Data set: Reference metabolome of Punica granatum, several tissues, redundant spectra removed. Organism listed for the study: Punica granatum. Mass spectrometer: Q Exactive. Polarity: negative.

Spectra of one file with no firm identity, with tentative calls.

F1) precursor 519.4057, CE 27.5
m/z: 59.0139 | y: 1000 | assignment: C2H3O2-
What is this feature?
Best ion formula, uncertain: C32H55O5-.

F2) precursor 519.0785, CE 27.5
m/z: 59.0138 | y: 110 | assignment: C2H3O2- / m/z: 71.0139 | y: 68 | assignment: C3H3O2- / m/z: 139.0405 | y: 61 | assignment: C7H7O3- / m/z: 281.0099 | y: 62 / m/z: 298.9838 | y: 200 / m/z: 326.9783 | y: 1000 / m/z: 327.9834 | y: 91 / m/z: 342.0019 | y: 283 / m/z: 343.0074 | y: 68 / m/z: 357.0254 | y: 984 | assignment: C17H9O9- (C6H10O5 lost)
Annotation?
Best ion formula, uncertain: C23H19O14-.

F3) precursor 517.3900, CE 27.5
m/z: 59.0139 | y: 1000 | assignment: C2H3O2- / m/z: 69.2597 | y: 116 / m/z: 457.3320 | y: 54 | assignment: C29H45O4- (C3H8O lost)
What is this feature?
The ion is C32H53O5-.

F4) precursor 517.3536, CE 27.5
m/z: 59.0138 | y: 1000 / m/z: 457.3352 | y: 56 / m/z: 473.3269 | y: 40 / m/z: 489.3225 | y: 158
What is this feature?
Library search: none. No confident formula. Precursor loses C2H4 to 489.3225. Small ions: 59.0138 C2H3O2-.

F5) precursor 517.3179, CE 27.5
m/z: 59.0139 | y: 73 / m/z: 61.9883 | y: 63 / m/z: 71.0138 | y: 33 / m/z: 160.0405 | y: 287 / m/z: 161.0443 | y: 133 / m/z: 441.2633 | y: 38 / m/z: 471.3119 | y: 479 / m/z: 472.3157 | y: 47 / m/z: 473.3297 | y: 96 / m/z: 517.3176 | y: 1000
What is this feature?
Best ion formula, uncertain: C30H45O7-.

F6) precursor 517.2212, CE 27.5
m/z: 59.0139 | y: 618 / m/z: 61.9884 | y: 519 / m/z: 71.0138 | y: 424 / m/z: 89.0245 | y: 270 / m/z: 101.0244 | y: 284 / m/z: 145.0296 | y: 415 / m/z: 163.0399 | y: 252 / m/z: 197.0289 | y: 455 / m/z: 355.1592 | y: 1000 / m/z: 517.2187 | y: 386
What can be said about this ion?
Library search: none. No confident formula. Small ions: 101.0244 C4H5O3-, 89.0245 C3H5O3-, 71.0138 C3H3O2-, 59.0139 C2H3O2-. Commonly read as 89.0245 (lactate), though other structures fit.

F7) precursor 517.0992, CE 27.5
m/z: 93.0346 | y: 165 | assignment: C6H5O- / m/z: 96.9602 | y: 135 / m/z: 98.9560 | y: 123 / m/z: 121.0297 | y: 164 | assignment: C7H5O2- / m/z: 181.0145 | y: 236 | assignment: C8H5O5- / m/z: 283.0616 | y: 279 | assignment: C16H11O5- / m/z: 325.0356 | y: 160 | assignment: C17H9O7- (C7H12O6 lost) / m/z: 327.0511 | y: 252 | assignment: C17H11O7- (C7H10O6 lost) / m/z: 355.0461 | y: 627 | assignment: C18H11O8- (C6H10O5 lost) / m/z: 517.0988 | y: 1000 | assignment: C24H21O13- (precursor)
Annotation?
Best ion formula, uncertain: C24H21O13-.

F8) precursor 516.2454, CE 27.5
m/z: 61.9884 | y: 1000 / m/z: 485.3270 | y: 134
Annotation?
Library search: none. Ranked ion formulas (unconfirmed): C24H38NO11-, score 0.81.

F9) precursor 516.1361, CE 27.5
m/z: 125.0246 | y: 380 | assignment: C6H5O3- / m/z: 138.0563 | y: 796 | assignment: C7H8NO2- / m/z: 169.0144 | y: 1000 | assignment: C7H5O5- / m/z: 184.0616 | y: 390 | assignment: C8H10NO4- / m/z: 203.0351 | y: 40 | assignment: C11H7O4- / m/z: 266.0384 | y: 43 / m/z: 331.0673 | y: 422 | assignment: C13H15O10- (C8H11NO4 lost) / m/z: 368.0701 | y: 51 / m/z: 428.0924 | y: 88
Identity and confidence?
Best ion formula, uncertain: C21H26NO14-.

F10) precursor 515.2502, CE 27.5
m/z: 59.0139 | y: 43 | assignment: C2H3O2- / m/z: 123.0090 | y: 141 / m/z: 125.0246 | y: 140 | assignment: C6H5O3- / m/z: 139.0040 | y: 55 / m/z: 140.0119 | y: 38 | assignment: C6H4O4-• / m/z: 147.0454 | y: 124 | assignment: C9H7O2- / m/z: 151.0039 | y: 104 / m/z: 168.0064 | y: 38 | assignment: C7H4O5-• / m/z: 169.0144 | y: 178 | assignment: C7H5O5- / m/z: 515.2498 | y: 1000 | assignment: C25H39O11- (precursor)
What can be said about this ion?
Best ion formula, uncertain: C25H39O11-.

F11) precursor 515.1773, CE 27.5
m/z: 59.0139 | y: 69 | assignment: C2H3O2- / m/z: 123.0090 | y: 124 / m/z: 125.0246 | y: 141 | assignment: C6H5O3- / m/z: 139.0039 | y: 55 / m/z: 151.0038 | y: 102 / m/z: 160.0405 | y: 63 / m/z: 161.0440 | y: 45 / m/z: 169.0144 | y: 169 | assignment: C7H5O5- / m/z: 455.1562 | y: 1000 | assignment: C21H27O11- (C2H4O2 lost) / m/z: 456.1599 | y: 81
Best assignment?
Best ion formula, uncertain: C23H31O13-.

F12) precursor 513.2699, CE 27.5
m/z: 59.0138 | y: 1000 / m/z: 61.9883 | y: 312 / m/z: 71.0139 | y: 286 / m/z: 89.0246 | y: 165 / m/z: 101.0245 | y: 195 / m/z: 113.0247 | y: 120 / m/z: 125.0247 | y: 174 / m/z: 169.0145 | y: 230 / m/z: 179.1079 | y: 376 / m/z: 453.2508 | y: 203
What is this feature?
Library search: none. No confident formula. Small ions: 125.0247 C6H5O3-, 113.0247 C5H5O3-, 101.0245 C4H5O3-, 89.0246 C3H5O3-, 71.0139 C3H3O2-, 59.0138 C2H3O2-. Commonly read as 89.0246 (lactate), though other structures fit.

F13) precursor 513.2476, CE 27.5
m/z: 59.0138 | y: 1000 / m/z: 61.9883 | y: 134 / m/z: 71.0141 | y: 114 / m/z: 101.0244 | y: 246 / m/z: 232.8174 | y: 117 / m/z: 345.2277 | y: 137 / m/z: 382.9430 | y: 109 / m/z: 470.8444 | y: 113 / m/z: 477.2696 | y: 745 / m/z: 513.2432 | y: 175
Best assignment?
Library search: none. No confident formula. Small ions: 101.0244 C4H5O3-, 71.0141 C3H3O2-, 59.0138 C2H3O2-.

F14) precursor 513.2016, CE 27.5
m/z: 71.0139 | y: 64 | assignment: C3H3O2- / m/z: 78.9861 | y: 46 | assignment: CH3O2S- / m/z: 79.9574 | y: 74 / m/z: 80.9653 | y: 460 | assignment: HO3S- / m/z: 94.9809 | y: 119 | assignment: CH3O3S- / m/z: 148.9913 | y: 48 | assignment: C4H5O4S- / m/z: 152.9866 | y: 59 | assignment: C3H5O5S- / m/z: 164.9864 | y: 86 | assignment: C4H5O5S- / m/z: 225.0074 | y: 152 | assignment: C6H9O7S- / m/z: 513.2014 | y: 1000 | assignment: C21H37O12S- (precursor)
Best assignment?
Tentatively the lipid SQDG 12:0 (C21H38O12S, [M-H]-).

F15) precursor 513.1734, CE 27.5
m/z: 59.0139 | y: 357 | assignment: C2H3O2- / m/z: 71.0139 | y: 259 | assignment: C3H3O2- / m/z: 89.0246 | y: 207 | assignment: C3H5O3- / m/z: 96.9602 | y: 1000 / m/z: 101.0246 | y: 161 | assignment: C4H5O3- / m/z: 122.0614 | y: 144 | assignment: C7H8NO- / m/z: 231.1139 | y: 276 | assignment: C13H15N2O2- / m/z: 271.1092 | y: 328 | assignment: C15H15N2O3- / m/z: 451.1728 | y: 362 | assignment: C21H27N2O9- (CH2O3 lost) / m/z: 513.1726 | y: 873 | assignment: C22H29N2O12- (precursor)
What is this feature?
C22H29N2O12-; most likely C22H30N2O12 as [M-H]-. No structure assigned.

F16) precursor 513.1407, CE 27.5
m/z: 59.0139 | y: 64 | assignment: C2H3O2- / m/z: 61.9884 | y: 63 / m/z: 107.0141 | y: 58 / m/z: 123.0090 | y: 201 / m/z: 125.0247 | y: 230 | assignment: C6H5O3- / m/z: 139.0039 | y: 70 / m/z: 151.0038 | y: 122 / m/z: 169.0145 | y: 239 | assignment: C7H5O5- / m/z: 381.1179 | y: 86 / m/z: 513.1411 | y: 1000 | assignment: C26H25O11- (precursor)
Best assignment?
Best ion formula, uncertain: C26H25O11-.

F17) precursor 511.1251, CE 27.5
m/z: 59.0138 | y: 45 | assignment: C2H3O2- / m/z: 61.9884 | y: 110 / m/z: 145.0296 | y: 107 | assignment: C9H5O2- / m/z: 158.0374 | y: 156 | assignment: C10H6O2-• / m/z: 159.0455 | y: 49 | assignment: C10H7O2- / m/z: 202.0273 | y: 1000 | assignment: C11H6O4-• / m/z: 203.0331 | y: 76 / m/z: 365.0873 | y: 69 / m/z: 467.1361 | y: 42 | assignment: C25H23O9- (CO2 lost) / m/z: 511.1247 | y: 504 | assignment: C26H23O11- (precursor)
What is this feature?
Best ion formula, uncertain: C26H23O11-. Likely class: Organooxygen compounds.

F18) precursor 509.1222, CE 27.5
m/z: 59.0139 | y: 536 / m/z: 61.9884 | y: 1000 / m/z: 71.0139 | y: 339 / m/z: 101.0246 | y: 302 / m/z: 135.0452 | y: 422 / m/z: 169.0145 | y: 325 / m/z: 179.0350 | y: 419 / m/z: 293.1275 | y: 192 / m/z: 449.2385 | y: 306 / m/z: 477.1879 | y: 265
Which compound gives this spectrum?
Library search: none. No confident formula. Small ions: 101.0246 C4H5O3-, 71.0139 C3H3O2-, 59.0139 C2H3O2-.

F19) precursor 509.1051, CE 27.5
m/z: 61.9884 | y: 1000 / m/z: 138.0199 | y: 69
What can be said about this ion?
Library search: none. Ranked ion formulas (unconfirmed): C21H21N2O13-, score 0.86.

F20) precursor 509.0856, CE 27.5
m/z: 59.0139 | y: 321 | assignment: C2H3O2- / m/z: 61.9883 | y: 189 / m/z: 71.0141 | y: 281 | assignment: C3H3O2- / m/z: 80.9170 | y: 127 / m/z: 85.0296 | y: 123 | assignment: C4H5O2- / m/z: 87.0453 | y: 1000 | assignment: C4H7O2- / m/z: 89.0246 | y: 147 | assignment: C3H5O3- / m/z: 101.0244 | y: 252 | assignment: C4H5O3- / m/z: 311.0564 | y: 504 | assignment: C17H11O6- (C6H11ClO5 lost) / m/z: 346.7581 | y: 238
Annotation?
Best ion formula, uncertain: C23H22ClO11-.

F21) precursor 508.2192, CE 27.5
m/z: 59.0139 | y: 236 | assignment: C2H3O2- / m/z: 61.9884 | y: 281 / m/z: 71.0140 | y: 149 | assignment: C3H3O2- / m/z: 75.0088 | y: 525 | assignment: C2H3O3- / m/z: 132.0456 | y: 242 | assignment: C8H6NO- / m/z: 144.0457 | y: 247 | assignment: C9H6NO- / m/z: 146.0613 | y: 235 | assignment: C9H8NO- / m/z: 174.0562 | y: 1000 | assignment: C10H8NO2- / m/z: 202.0512 | y: 576 | assignment: C11H8NO3- / m/z: 220.0616 | y: 323 | assignment: C11H10NO4-
What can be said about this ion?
Best ion formula, uncertain: C25H34NO10-.

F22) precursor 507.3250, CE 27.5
m/z: 59.0138 | y: 77 | assignment: C2H3O2- / m/z: 96.9602 | y: 191 / m/z: 164.8680 | y: 53 / m/z: 376.0232 | y: 61 / m/z: 407.3315 | y: 58 | assignment: C29H43O- (CH5ClO3 lost) / m/z: 451.3194 | y: 95 / m/z: 453.3392 | y: 438 | assignment: C30H45O3- (H3ClO lost) / m/z: 471.3485 | y: 1000 | assignment: C30H47O4- (HCl lost) / m/z: 472.3524 | y: 91 / m/z: 507.3182 | y: 171
What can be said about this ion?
[M+Cl]- of C30H48O4; a weak lead is Pomolic acid, CC1CCC2(C(=O)O)CCC3(C)C(=CCC4C5(C)CCC(O)C(C)(C)C5CCC43C)C2C1(C)O or something close to it.
Ranked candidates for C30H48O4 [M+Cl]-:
Pomolic acid, CC1CCC2(C(=O)O)CCC3(C)C(=CCC4C5(C)CCC(O)C(C)(C)C5CCC43C)C2C1(C)O, p=0.47
C=C1CCC2(C)C(=CC(O)C3C4(C)CCC(O)C(C)(C)C4CCC32C)C1C(C)C(C)CC(=O)O, p=0.07
Siaresinol, CC1(C)CCC2(C(=O)O)CCC3(C)C(=CCC4C5(C)CCC(O)C(C)(C)C5CCC43C)C2C1O, p=0.03
other, p=0.43

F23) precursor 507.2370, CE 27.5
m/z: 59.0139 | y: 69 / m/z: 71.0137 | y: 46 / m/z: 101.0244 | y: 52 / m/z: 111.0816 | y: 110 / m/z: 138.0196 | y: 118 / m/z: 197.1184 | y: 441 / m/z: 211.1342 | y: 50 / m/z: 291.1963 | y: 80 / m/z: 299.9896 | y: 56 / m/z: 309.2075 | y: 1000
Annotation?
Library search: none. No confident formula. Small ions: 138.0196 C6H4NO3-, 111.0816 C7H11O-, 101.0244 C4H5O3-, 59.0139 C2H3O2-.

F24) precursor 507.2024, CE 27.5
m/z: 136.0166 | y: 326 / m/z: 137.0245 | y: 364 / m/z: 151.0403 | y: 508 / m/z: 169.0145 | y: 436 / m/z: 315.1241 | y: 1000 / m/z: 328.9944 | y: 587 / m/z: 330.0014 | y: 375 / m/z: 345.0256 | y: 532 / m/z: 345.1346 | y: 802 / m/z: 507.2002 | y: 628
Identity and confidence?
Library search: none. No confident formula.

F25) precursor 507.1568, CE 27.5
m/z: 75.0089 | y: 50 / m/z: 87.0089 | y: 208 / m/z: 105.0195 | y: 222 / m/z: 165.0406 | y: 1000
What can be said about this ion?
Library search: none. No confident formula. Small ions: 105.0195 C3H5O4-, 87.0089 C3H3O3-.

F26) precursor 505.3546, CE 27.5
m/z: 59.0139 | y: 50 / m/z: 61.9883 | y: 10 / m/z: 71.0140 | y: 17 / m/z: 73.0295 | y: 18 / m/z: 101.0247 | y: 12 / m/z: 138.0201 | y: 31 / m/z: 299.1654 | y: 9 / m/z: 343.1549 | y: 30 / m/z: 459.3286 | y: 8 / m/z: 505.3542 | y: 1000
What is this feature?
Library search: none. No confident formula. Small ions: 101.0247 C4H5O3-, 73.0295 C3H5O2-, 71.0140 C3H3O2-, 59.0139 C2H3O2-.

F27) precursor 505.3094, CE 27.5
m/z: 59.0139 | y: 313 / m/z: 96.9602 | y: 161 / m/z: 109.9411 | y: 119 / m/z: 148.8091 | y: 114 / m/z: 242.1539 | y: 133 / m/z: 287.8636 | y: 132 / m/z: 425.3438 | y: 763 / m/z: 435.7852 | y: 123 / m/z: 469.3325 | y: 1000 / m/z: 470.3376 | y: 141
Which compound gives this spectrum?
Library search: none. No confident formula. Precursor loses HCl to 469.3325, HPO3 to 425.3438. Small ions: 59.0139 C2H3O2-.

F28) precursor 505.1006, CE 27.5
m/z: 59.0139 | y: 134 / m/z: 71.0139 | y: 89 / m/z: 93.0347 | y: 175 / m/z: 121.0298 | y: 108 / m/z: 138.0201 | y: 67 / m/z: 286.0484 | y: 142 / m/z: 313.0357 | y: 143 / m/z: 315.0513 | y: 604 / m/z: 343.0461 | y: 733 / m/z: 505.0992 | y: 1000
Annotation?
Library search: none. No confident formula. Small ions: 93.0347 C6H5O-, 71.0139 C3H3O2-, 59.0139 C2H3O2-. Commonly read as 93.0347 (phenolate), though other structures fit.

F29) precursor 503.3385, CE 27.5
m/z: 59.0138 | y: 11 | assignment: C2H3O2- / m/z: 435.2901 | y: 14 | assignment: C29H39O3- (CH8O3 lost) / m/z: 437.3063 | y: 44 | assignment: C29H41O3- (CH6O3 lost) / m/z: 441.3383 | y: 13 | assignment: C29H45O3- (CH2O3 lost) / m/z: 457.3309 | y: 10 / m/z: 459.3484 | y: 22 | assignment: C29H47O4- (CO2 lost) / m/z: 467.3170 | y: 48 | assignment: C30H43O4- (2 H2O lost) / m/z: 469.3357 | y: 87 / m/z: 470.3393 | y: 10 / m/z: 503.3363 | y: 1000 | assignment: C30H47O6- (precursor)
What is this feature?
The ion is C30H47O6-. Likely class: Prenol lipids.

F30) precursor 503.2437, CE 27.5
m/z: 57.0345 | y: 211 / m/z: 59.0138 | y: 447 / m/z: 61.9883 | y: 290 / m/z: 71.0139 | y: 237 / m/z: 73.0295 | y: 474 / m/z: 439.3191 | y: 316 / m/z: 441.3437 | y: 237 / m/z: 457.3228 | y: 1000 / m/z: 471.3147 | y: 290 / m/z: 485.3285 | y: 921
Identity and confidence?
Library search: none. No confident formula. Small ions: 73.0295 C3H5O2-, 71.0139 C3H3O2-, 59.0138 C2H3O2-, 57.0345 C3H5O-.

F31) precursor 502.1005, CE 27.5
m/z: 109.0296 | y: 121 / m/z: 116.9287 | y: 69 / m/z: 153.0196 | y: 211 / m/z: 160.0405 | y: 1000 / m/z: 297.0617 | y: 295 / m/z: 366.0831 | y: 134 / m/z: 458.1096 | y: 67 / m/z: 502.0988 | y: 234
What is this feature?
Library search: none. Ranked ion formulas (unconfirmed): C15H26N3O12P2-, score 0.34; C23H20NO12-, score 0.26. Small ions: 109.0296 C6H5O2-.

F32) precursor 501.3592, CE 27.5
m/z: 57.0344 | y: 67 | assignment: C3H5O- / m/z: 393.3172 | y: 66 | assignment: C28H41O- (C3H8O4 lost) / m/z: 435.2909 | y: 165 | assignment: C29H39O3- (C2H10O2 lost) / m/z: 437.3065 | y: 750 | assignment: C29H41O3- (C2H8O2 lost) / m/z: 438.3071 | y: 64 / m/z: 457.3333 | y: 129 | assignment: C29H45O4- (C2H4O lost) / m/z: 467.3170 | y: 494 | assignment: C30H43O4- (CH6O lost) / m/z: 469.3364 | y: 1000 / m/z: 470.3382 | y: 88 / m/z: 483.3104 | y: 63
What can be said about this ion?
C31H49O5-; most likely C31H50O5 as [M-H]-. No structure assigned. Likely class: Prenol lipids.

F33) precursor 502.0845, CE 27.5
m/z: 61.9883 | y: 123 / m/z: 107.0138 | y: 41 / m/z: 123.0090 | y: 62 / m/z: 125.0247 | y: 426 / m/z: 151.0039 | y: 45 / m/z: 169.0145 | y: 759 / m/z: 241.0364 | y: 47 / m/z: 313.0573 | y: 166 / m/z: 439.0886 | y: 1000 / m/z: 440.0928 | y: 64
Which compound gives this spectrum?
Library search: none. Ranked ion formulas (unconfirmed): C19H20NO15-, score 0.89. Under C19H20NO15-: main product ions: 313.0573 C13H13O9-, 241.0364 C10H9O7-, 169.0145 C7H5O5-, 125.0247 C6H5O3-.

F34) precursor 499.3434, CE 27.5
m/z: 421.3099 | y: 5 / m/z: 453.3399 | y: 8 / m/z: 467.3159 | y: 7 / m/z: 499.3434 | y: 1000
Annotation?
The ion is C31H47O5-.
